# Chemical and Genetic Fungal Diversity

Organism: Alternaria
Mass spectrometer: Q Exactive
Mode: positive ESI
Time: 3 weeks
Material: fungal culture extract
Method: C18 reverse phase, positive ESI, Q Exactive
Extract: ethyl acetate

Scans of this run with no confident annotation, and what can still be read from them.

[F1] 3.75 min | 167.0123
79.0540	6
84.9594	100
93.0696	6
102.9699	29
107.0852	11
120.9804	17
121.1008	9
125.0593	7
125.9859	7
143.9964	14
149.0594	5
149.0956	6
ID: Reads as inorganic or metal-containing ion.

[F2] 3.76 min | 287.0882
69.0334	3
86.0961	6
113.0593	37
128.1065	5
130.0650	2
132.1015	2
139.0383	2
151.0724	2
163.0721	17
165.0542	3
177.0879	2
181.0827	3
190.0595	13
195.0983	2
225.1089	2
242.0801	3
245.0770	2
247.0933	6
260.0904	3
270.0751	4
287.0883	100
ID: Low-mass fragments fit 132.1015 C6H14NO2+, 128.1065 C7H14NO+, 113.0593 C6H9O2+, 86.0961 C5H12N+, 69.0334 C4H5O+. Possible markers: 86.0961 (leucine or isoleucine immonium). No confident formula. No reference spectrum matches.

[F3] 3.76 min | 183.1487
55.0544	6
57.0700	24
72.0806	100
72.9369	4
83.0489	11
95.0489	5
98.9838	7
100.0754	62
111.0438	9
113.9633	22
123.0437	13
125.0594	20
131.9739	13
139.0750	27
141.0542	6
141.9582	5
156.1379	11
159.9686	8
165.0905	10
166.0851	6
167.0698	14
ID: Best ion formula, uncertain: C10H19N2O+. This spectrum alone may not be enough to confirm it.
Peaks: m/z 55.0544 C4H7+; m/z 57.0700 C4H9+; m/z 72.0806 C4H10N+; m/z 83.0489 C5H7O+; m/z 95.0489 C6H7O+; m/z 100.0754 C5H10NO+; m/z 156.1379 C9H18NO+

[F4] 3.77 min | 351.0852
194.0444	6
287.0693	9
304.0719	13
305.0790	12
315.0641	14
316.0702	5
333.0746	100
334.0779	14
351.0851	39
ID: Likely formula C20H14O6 ([M+H]+, ion C20H15O6+).
Peaks: m/z 287.0693 C19H11O3+; m/z 304.0719 C19H12O4+•; m/z 305.0790 C19H13O4+; m/z 315.0641 C20H11O4+; m/z 333.0746 C20H13O5+; m/z 351.0851 precursor
Candidates for C20H14O6 [M+H]+, with the chance of each: 4,7,8,9,10-pentahydroxy-8,9-dihydro-7H-perylen-3-one, O=C1C=Cc2c3ccc(O)c4c3c(c3ccc(O)c1c23)C(O)C(O)C4O: 0.23; Stemphyltoxin II, O=C1CCC2(O)c3c(ccc(O)c31)-c1ccc(O)c3c1C2C1OC1C3=O: 0.20; Alteichin, O=C1CC(O)C2c3c(ccc(O)c31)-c1ccc(O)c3c1C2(O)C=CC3=O: 0.16; something else: 0.41

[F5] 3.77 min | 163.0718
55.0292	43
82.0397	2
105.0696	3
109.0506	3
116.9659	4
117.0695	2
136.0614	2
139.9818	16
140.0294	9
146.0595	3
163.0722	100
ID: Low-mass fragments fit 109.0506 C4H5N4+, 82.0397 C3H4N3+, 55.0292 C2H3N2+. No confident formula. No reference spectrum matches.

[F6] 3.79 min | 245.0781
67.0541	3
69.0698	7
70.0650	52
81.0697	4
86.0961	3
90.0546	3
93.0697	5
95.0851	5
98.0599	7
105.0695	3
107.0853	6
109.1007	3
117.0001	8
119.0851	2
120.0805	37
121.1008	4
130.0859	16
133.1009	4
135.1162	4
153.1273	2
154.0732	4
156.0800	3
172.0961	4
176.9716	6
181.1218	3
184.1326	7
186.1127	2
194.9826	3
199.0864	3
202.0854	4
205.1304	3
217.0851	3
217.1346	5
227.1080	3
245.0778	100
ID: Low-mass fragments fit 133.1009 C10H13+, 130.0859 C6H12NO2+, 121.1008 C9H13+, 109.1007 C8H13+, 107.0853 C8H11+, 105.0695 C8H9+, 98.0599 C5H8NO+, 95.0851 C7H11+, 93.0697 C7H9+, 90.0546 C3H8NO2+, 86.0961 C5H12N+, 81.0697 C6H9+, 70.0650 C4H8N+, 69.0698 C5H9+, 67.0541 C5H7+. Possible markers: 70.0650 (proline immonium). No confident formula. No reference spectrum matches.

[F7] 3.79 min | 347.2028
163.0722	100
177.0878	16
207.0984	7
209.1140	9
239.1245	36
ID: [M+H]+ of C13H26N6O5; best candidate, uncertain: COCNc1nc(N(COC)COC)nc(N(COC)COC)n1. Class: Triazines.
Peaks: m/z 163.0722 C6H7N6+; m/z 177.0878 C7H9N6+
Candidates for C13H26N6O5 [M+H]+, with the chance of each: COCNc1nc(N(COC)COC)nc(N(COC)COC)n1: 0.69; something else: 0.31

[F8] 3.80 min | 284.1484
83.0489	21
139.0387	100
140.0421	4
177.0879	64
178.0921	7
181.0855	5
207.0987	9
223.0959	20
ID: The ion is C14H22NO5+. A better scan would help confirm this.
Peaks: m/z 83.0489 C5H7O+; m/z 139.0387 C7H7O3+; m/z 181.0855 C10H13O3+; m/z 223.0959 C12H15O4+

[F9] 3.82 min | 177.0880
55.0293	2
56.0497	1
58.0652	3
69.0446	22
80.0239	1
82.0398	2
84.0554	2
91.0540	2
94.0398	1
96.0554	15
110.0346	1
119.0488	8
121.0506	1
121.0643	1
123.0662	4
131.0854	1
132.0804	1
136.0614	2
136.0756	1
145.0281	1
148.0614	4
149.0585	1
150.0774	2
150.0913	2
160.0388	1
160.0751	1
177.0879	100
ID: Likely formula C7H8N6 ([M+H]+, ion C7H9N6+).
Peaks: m/z 55.0293 C2H3N2+; m/z 56.0497 C3H6N+; m/z 69.0446 C3H5N2+; m/z 80.0239 C3H2N3+; m/z 82.0398 C3H4N3+; m/z 84.0554 C3H6N3+; m/z 94.0398 C4H4N3+; m/z 96.0554 C4H6N3+; m/z 123.0662 C5H7N4+; m/z 136.0614 C5H6N5+; m/z 148.0614 C6H6N5+; m/z 150.0774 C6H8N5+; m/z 177.0879 precursor

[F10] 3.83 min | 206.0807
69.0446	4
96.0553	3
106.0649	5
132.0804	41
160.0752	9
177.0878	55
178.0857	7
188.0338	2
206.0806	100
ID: Best ion formula, uncertain: C11H12NO3+.
Peaks: m/z 106.0649 C7H8N+; m/z 132.0804 C9H10N+; m/z 160.0752 C10H10NO+; m/z 178.0857 C10H12NO2+; m/z 206.0806 precursor

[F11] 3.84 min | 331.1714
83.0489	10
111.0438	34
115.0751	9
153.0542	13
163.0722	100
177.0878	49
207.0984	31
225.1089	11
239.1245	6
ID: Best ion formula, uncertain: C12H23N6O5+.
Peaks: m/z 83.0489 C5H7O+; m/z 111.0438 C6H7O2+; m/z 115.0751 C6H11O2+; m/z 153.0542 C8H9O3+; m/z 163.0722 C6H7N6+; m/z 177.0878 C7H9N6+; m/z 225.1089 C8H13N6O2+; m/z 239.1245 C9H15N6O2+
Candidates, with the chance of each: COCN(COC)c1nc(NC=O)nc(N(COC)COC)n1 as [M+H]+: 0.08; COCN(CO)c1nc(N(CO)COC)nc(N(CO)COC)n1 as [M+H-H2O]+: 0.06; COCN(CO)c1nc(N(CO)CO)nc(N(COC)COC)n1 as [M+H-H2O]+: 0.03; something else: 0.83

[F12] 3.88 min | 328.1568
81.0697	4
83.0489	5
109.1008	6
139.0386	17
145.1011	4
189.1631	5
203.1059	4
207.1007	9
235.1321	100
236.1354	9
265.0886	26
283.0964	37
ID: Best ion formula, uncertain: C16H26NO4S+. A better scan would help confirm this.
Peaks: m/z 81.0697 C6H9+; m/z 83.0489 C5H7O+; m/z 109.1008 C8H13+; m/z 139.0386 C7H7O3+; m/z 145.1011 C11H13+; m/z 189.1631 C14H21+; m/z 203.1059 C13H15O2+; m/z 207.1007 C12H15O3+; m/z 235.1321 C14H19O3+; m/z 265.0886 C14H17O3S+

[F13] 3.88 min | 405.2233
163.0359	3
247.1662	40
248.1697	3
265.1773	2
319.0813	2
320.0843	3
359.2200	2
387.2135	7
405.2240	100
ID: Likely formula C21H34O6 ([M+Na]+, ion C21H34NaO6+). Class: Prenol lipids.
Peaks: m/z 163.0359 C7H8NaO3+; m/z 247.1662 C14H24NaO2+; m/z 265.1773 C14H26NaO3+; m/z 387.2135 C21H32NaO5+; m/z 405.2240 precursor
Candidates for C21H34O6 [M+Na]+, with the chance of each: BCA 6, CC(CCC(O)C(C)(C)O)C1=CCC(C)(O)C1CC1=C(O)C(O)CCC1=O: 0.10; Bicycloalternarene B, CC(=CCCC(C)(O)C1CC2=C(CCC(O)C2=O)O1)CCC(O)C(C)(C)O: 0.05; Bicycloalternarene A, CC(C)=CCCC(C)(O)C(O)CCC(C)(O)C1CC2=C(CCC(O)C2=O)O1: 0.04; something else: 0.81

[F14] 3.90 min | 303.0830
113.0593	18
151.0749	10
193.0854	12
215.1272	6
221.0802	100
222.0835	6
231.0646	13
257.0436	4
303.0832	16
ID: Best ion formula, uncertain: C14H16NaO6+.
Peaks: m/z 113.0593 C6H9O2+; m/z 151.0749 C9H11O2+; m/z 193.0854 C11H13O3+; m/z 221.0802 C12H13O4+; m/z 231.0646 C13H11O4+; m/z 303.0832 precursor
Candidates for C14H16O6 [M+Na]+, with the chance of each: acetyl (E)-3-(3,4,5-trimethoxyphenyl)prop-2-enoate, COc1cc(C=CC(=O)OC(C)=O)cc(OC)c1OC: 0.20; something else: 0.80

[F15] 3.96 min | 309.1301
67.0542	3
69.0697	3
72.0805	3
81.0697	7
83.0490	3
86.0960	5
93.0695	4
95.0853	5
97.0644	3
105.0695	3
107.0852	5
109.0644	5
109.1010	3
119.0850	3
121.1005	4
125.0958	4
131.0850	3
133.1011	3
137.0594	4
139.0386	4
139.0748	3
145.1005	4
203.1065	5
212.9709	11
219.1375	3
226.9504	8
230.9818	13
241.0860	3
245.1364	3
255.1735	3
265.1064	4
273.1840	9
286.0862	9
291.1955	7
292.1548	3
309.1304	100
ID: Low-mass fragments fit 145.1005 C11H13+, 139.0386 C7H7O3+, 133.1011 C10H13+, 131.0850 C10H11+, 125.0958 C8H13O+, 121.1005 C9H13+, 119.0850 C9H11+, 109.1010 C8H13+, 109.0644 C7H9O+, 107.0852 C8H11+, 105.0695 C8H9+, 97.0644 C6H9O+, 95.0853 C7H11+, 93.0695 C7H9+, 86.0960 C5H12N+, 83.0490 C5H7O+, 81.0697 C6H9+, 72.0805 C4H10N+, 69.0697 C5H9+, 67.0542 C5H7+. Possible markers: 86.0960 (leucine or isoleucine immonium). No confident formula. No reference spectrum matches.
